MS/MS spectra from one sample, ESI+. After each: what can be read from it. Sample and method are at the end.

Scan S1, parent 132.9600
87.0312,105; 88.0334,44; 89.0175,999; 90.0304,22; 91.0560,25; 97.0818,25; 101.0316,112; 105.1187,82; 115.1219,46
Reads as inorganic or metal-containing ion. This scan alone may not settle the call. It comes off at 0.7 min.

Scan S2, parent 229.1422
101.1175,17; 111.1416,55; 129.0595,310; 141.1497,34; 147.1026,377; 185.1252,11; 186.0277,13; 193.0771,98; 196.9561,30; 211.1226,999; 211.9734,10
Best ion formula, uncertain: C12H21O4+. This scan alone may not settle the call. Some main peaks are unassigned, so the spectrum may be mixed. It comes off at 0.1 min.

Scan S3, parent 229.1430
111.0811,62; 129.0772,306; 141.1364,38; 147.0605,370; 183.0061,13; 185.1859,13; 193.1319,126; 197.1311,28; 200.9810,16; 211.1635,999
Best ion formula, uncertain: C12H21O4+. This scan alone may not settle the call. Some main peaks are unassigned, so the spectrum may be mixed. It comes off at 1.3 min.

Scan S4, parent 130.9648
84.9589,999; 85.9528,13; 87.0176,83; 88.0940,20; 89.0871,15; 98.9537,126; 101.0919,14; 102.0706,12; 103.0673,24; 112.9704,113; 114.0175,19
Reads as inorganic or metal-containing ion. It comes off at 1.5 min.

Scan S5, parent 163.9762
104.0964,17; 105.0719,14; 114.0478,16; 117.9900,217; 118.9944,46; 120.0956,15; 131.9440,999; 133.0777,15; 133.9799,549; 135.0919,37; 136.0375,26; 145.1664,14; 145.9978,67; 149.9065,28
Reads as inorganic or metal-containing ion. This scan alone may not settle the call. It comes off at 1.2 min.

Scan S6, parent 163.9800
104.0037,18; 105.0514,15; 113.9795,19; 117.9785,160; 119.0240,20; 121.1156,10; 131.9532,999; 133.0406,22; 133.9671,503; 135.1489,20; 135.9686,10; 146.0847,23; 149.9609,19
Reads as inorganic or metal-containing ion. It comes off at 0.1 min.

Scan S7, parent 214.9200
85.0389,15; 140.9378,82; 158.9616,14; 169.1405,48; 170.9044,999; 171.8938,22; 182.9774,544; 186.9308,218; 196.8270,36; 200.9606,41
Reads as inorganic or metal-containing ion. This scan alone may not settle the call. It comes off at 1.6 min.

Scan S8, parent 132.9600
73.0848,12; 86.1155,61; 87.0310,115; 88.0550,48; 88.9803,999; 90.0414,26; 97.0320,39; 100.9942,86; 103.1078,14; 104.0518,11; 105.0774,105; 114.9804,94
Reads as inorganic or metal-containing ion. This scan alone may not settle the call. It comes off at 1.1 min.

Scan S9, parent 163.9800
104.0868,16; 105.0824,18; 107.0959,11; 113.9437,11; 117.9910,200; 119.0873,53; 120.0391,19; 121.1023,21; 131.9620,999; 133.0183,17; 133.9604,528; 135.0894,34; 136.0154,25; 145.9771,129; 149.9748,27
Reads as inorganic or metal-containing ion. This scan alone may not settle the call. It comes off at 1.5 min.

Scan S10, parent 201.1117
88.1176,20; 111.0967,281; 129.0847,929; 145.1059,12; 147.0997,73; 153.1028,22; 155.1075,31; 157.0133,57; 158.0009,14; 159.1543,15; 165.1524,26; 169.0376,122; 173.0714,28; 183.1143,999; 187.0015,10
Best ion formula, uncertain: C10H17O4+. This scan alone may not settle the call. Some main peaks are unassigned, so the spectrum may be mixed. It comes off at 1.3 min.

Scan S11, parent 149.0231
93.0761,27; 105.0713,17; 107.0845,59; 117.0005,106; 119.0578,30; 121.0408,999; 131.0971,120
Best ion formula, uncertain: C8H5O3+. This scan alone may not settle the call. Some main peaks are unassigned, so the spectrum may be mixed. It comes off at 0.9 min.

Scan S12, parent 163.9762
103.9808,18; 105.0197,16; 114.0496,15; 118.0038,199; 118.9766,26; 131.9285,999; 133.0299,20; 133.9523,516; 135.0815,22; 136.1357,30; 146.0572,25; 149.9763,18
Reads as inorganic or metal-containing ion. This scan alone may not settle the call. It comes off at 0.2 min.

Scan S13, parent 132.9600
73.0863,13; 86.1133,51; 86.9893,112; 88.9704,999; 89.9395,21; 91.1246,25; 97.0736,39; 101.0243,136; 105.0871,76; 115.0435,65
Reads as inorganic or metal-containing ion. This scan alone may not settle the call. It comes off at 0.3 min.

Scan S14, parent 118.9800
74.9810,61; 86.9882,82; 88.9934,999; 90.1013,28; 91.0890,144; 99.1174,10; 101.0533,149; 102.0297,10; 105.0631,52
Reads as inorganic or metal-containing ion. This scan alone may not settle the call. It comes off at 0.8 min.

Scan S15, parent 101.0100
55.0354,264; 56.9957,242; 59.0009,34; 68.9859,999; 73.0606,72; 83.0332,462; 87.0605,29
Reads as inorganic or metal-containing ion. This scan alone may not settle the call. It comes off at 1.5 min.

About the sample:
Organism: Homo sapiens
Instrument: LTQ Orbitrap Velos (Thermo Scientific)
Study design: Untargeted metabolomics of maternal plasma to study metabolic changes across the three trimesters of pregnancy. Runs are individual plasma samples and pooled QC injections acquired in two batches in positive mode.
Run details: material: maternal plasma
Project: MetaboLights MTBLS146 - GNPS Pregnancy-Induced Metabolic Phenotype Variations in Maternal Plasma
Keywords: Homo sapiens
